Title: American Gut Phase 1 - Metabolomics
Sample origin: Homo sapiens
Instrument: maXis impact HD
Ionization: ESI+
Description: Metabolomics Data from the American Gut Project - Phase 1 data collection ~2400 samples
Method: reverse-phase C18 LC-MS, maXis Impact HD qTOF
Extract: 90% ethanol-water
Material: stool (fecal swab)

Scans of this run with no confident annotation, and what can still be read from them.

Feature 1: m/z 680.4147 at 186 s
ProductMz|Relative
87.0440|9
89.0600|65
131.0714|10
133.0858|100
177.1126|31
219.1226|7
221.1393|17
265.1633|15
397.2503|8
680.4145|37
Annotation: Tentatively HO-PEG15-OH, OCCOCCOCCOCCOCCOCCOCCOCCOCCOCCOCCOCCOCCOCCOCCO (C30H62O16, [M+H]+). What was isolated is the M+1 isotope of that ion. (p = 0.67)

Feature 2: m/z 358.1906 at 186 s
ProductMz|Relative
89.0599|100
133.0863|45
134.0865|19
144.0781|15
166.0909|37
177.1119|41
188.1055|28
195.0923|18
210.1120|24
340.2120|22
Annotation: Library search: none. No confident formula. Fragments with one fitting formula: 89.0599 C4H9O2+.

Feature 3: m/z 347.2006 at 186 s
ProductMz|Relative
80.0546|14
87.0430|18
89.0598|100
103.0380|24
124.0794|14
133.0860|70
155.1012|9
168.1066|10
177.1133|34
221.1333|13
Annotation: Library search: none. No confident formula. Fragments with one fitting formula: 103.0380 C4H7O3+, 89.0598 C4H9O2+, 87.0430 C4H7O2+.

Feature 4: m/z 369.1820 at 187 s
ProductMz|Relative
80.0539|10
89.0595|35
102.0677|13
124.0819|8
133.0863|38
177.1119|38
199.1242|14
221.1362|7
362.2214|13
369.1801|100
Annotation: Tentative composition C21H25N2O4+. A better scan would help confirm this. (p = 0.85)

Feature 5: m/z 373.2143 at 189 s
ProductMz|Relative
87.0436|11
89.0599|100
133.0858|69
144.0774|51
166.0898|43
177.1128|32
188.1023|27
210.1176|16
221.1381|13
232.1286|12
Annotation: Reads as magnesium adduct ion (MgC11H33N4O8+). (p = 0.58)

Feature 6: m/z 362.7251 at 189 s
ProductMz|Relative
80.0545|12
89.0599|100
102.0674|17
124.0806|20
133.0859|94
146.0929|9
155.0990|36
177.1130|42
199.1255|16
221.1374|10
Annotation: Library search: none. No confident formula. Fragments with one fitting formula: 89.0599 C4H9O2+.

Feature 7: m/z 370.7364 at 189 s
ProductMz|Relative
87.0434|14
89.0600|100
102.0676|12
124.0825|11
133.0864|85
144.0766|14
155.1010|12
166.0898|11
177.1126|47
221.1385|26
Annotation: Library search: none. No confident formula. Fragments with one fitting formula: 89.0600 C4H9O2+, 87.0434 C4H7O2+.

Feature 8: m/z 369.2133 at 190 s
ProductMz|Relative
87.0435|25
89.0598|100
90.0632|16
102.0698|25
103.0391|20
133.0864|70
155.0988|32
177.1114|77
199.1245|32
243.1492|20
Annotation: Reads as magnesium adduct ion (MgC15H36NO5Cl+). (p = 0.52)
